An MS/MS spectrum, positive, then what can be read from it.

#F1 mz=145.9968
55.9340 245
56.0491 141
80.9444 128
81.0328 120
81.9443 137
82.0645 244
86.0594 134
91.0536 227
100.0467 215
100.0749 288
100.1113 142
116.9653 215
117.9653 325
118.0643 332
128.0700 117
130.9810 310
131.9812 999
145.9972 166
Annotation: Neutral losses: C2H4 to 117.9653. Retention time: 1102 s.

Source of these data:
Species: Homo sapiens
Instrument: Orbitrap Fusion Lumos
Extract: cold ethanol protein precipitation
Method: C18 HSS T3, positive mode
Material: plasma (NIST SRM 1950)
Title: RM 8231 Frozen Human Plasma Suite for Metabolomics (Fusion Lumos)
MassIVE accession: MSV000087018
